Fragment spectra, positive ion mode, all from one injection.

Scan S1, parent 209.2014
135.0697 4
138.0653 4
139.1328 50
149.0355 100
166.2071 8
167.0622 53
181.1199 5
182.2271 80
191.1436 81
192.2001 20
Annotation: Ion formula C13H25N2+; adduct and structure open. This scan alone may not settle the call. Much of the strong signal is not assigned to this ion. Retention time: 1694 s.

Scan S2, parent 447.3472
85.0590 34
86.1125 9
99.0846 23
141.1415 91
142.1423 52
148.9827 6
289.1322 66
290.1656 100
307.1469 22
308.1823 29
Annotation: Ion formula probably C28H47O4+. This scan alone may not settle the call. Much of the strong signal is not assigned to this ion. Retention time: 1644 s.

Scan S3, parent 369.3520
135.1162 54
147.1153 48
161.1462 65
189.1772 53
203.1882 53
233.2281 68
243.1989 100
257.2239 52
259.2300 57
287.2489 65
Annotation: Unassigned. Retention time: 1661 s.

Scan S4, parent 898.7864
269.1875 4
287.1855 8 C15H27O5+
575.4773 4
577.4850 100 C36H65O5+
599.4427 16
601.3976 5
625.4697 19
863.6768 3
881.2145 7
881.8224 61
Annotation: Ion C57H104NO6+, likely [M+NH4]+ of C57H100O6; structure open. Estimated probability 0.81. Retention time: 1652 s.

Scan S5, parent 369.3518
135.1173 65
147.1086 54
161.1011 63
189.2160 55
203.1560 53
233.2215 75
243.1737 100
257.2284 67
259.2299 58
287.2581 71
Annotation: Ion formula probably C27H45+. This scan alone may not settle the call. Much of the strong signal is not assigned to this ion. Retention time: 1689 s.

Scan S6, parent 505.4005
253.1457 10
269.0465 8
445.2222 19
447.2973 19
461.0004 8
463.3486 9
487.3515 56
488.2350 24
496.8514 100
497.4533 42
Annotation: Ion formula C30H53N2O4+; adduct and structure open. This scan alone may not settle the call. Much of the strong signal is not assigned to this ion. Retention time: 1687 s.

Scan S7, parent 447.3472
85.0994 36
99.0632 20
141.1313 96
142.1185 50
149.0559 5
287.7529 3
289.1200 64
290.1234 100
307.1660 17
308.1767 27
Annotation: Ion formula probably C28H47O4+. Much of the strong signal is not assigned to this ion. Retention time: 1696 s.

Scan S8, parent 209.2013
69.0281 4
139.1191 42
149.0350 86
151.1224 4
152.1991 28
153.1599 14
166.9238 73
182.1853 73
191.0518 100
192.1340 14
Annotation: Ion formula C13H25N2+; adduct and structure open. This scan alone may not settle the call. Much of the strong signal is not assigned to this ion. Retention time: 1647 s.

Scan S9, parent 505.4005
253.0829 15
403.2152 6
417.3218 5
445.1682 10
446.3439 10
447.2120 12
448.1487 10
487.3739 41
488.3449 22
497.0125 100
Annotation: Ion formula C30H53N2O4+; adduct and structure open. This scan alone may not settle the call. Much of the strong signal is not assigned to this ion. Retention time: 1677 s.

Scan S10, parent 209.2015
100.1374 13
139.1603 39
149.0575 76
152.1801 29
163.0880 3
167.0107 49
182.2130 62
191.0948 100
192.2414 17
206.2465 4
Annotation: Ion formula C13H25N2+; adduct and structure open. This scan alone may not settle the call. Much of the strong signal is not assigned to this ion. Retention time: 1665 s.

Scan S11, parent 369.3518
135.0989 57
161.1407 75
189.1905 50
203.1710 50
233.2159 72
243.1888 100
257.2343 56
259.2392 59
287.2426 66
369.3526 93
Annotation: Ion formula C27H45+; adduct and structure open. This scan alone may not settle the call. Much of the strong signal is not assigned to this ion. Retention time: 1699 s.

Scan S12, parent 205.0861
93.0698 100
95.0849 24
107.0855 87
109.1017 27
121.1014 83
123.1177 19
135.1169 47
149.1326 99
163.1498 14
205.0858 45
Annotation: Ion formula C12H13O3+; adduct and structure open. Retention time: 1697 s.

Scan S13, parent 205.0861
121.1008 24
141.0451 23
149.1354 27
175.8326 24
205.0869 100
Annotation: Ion formula probably C12H13O3+. This scan alone may not settle the call. Retention time: 1662 s.

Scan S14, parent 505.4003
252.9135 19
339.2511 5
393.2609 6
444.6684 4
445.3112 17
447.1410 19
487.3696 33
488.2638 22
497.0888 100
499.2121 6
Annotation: Ion formula probably C30H53N2O4+. This scan alone may not settle the call. Much of the strong signal is not assigned to this ion. Retention time: 1697 s.

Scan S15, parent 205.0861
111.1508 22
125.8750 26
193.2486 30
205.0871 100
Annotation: Ion formula probably C12H13O3+. Retention time: 1635 s.

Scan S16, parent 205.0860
85.1074 4
107.1056 6
121.0531 13
123.1221 10
135.0856 26
149.0229 100 C8H5O3+ loss of C4H8
163.0905 10
177.1506 7
Annotation: Ion C12H13O3+, likely [M+H]+ of C12H12O3; structure open. Estimated probability 0.78. Retention time: 1705 s.

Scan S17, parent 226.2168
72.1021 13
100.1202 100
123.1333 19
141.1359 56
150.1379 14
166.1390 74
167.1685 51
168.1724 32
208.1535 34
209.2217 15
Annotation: Ion formula probably C14H28NO+. This scan alone may not settle the call. Much of the strong signal is not assigned to this ion. Retention time: 1638 s.

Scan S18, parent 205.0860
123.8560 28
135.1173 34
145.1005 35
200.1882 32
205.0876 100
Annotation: Ion formula C12H13O3+; adduct and structure open. This scan alone may not settle the call. Retention time: 1715 s.

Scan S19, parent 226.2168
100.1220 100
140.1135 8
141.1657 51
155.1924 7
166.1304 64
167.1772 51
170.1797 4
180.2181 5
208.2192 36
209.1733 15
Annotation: Ion formula probably C14H28NO+. This scan alone may not settle the call. Much of the strong signal is not assigned to this ion. Retention time: 1678 s.

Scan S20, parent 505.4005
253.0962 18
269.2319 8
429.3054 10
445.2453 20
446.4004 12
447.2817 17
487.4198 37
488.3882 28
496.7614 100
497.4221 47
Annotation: Ion formula probably C30H53N2O4+. This scan alone may not settle the call. Much of the strong signal is not assigned to this ion. Retention time: 1658 s.

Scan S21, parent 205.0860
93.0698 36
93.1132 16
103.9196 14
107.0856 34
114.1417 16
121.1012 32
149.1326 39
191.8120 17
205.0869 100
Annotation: Ion formula probably C12H13O3+. Retention time: 1686 s.

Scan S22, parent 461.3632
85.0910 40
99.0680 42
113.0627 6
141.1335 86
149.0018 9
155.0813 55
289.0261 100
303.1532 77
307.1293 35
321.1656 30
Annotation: Ion formula probably C29H49O4+. This ion alone may not settle the call. Much of the strong signal is not assigned to this ion. Retention time: 1637 s.

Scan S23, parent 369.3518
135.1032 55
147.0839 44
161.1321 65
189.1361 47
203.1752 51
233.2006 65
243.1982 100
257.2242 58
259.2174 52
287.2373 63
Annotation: Ion formula probably C27H45+. This scan alone may not settle the call. Much of the strong signal is not assigned to this ion. Retention time: 1680 s.

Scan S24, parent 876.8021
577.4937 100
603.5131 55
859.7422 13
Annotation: Ion formula probably C55H106NO6+. Much of the strong signal is not assigned to this ion. Retention time: 1681 s.

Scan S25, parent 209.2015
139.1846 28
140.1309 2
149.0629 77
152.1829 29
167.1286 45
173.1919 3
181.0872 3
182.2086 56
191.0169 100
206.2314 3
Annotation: Ion formula probably C13H25N2+. This scan alone may not settle the call. Much of the strong signal is not assigned to this ion. Retention time: 1636 s.

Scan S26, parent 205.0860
93.0699 99 C7H9+
107.0859 79 C8H11+ loss of C4H2O3
109.1013 43
121.1014 65 C9H13+ loss of C3O3
135.1170 65
149.1329 100
205.0870 73 precursor
Annotation: Ion formula C12H13O3+; adduct and structure open. Estimated probability 0.97. Retention time: 1705 s.

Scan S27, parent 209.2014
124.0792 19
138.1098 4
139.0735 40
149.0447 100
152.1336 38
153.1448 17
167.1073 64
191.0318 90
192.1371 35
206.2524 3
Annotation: Ion formula C13H25N2+; adduct and structure open. This scan alone may not settle the call. Much of the strong signal is not assigned to this ion. Retention time: 1674 s.

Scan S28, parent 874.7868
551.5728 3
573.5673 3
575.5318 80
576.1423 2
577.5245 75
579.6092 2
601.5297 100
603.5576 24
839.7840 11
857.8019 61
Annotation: Ion formula probably C55H104NO6+. Retention time: 1664 s.

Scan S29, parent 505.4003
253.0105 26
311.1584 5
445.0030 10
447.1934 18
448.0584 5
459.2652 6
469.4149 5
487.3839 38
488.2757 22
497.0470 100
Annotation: Ion formula probably C30H53N2O4+. This scan alone may not settle the call. Retention time: 1644 s.

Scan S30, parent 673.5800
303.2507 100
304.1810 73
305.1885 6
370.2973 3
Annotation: Ion formula probably C45H76NaO2+. The selected precursor is its M+2 isotope peak. Retention time: 1702 s.

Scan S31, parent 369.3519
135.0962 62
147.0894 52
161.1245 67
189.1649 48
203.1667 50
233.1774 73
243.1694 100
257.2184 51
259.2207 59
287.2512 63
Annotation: Ion formula C27H45+; adduct and structure open. This scan alone may not settle the call. Much of the strong signal is not assigned to this ion. Retention time: 1670 s.

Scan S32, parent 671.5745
135.1169 3
147.1172 4
149.1327 3
161.1329 5 C12H17+
175.1481 2
303.2300 100 C18H32NaO2+
369.3525 15 C27H45+
671.5750 95 precursor
Annotation: A weak lead: CE 18:2, C45H76O2, [M+Na]+. Estimated probability 0.58. Retention time: 1708 s.

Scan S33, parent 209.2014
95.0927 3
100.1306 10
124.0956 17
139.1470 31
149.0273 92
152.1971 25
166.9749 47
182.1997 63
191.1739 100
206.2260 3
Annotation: Ion formula C13H25N2+; adduct and structure open. This scan alone may not settle the call. Much of the strong signal is not assigned to this ion. Retention time: 1706 s.

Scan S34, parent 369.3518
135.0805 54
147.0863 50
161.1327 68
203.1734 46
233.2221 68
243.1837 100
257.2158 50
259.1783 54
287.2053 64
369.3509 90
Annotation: Ion formula C27H45+; adduct and structure open. This scan alone may not settle the call. Much of the strong signal is not assigned to this ion. Retention time: 1707 s.

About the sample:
Organism: Homo sapiens
Instrument: LTQ Velos ETD
Clinical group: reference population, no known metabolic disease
Method: LC-MS/MS lipidomics, positive mode
Material: cerebrospinal fluid
Title: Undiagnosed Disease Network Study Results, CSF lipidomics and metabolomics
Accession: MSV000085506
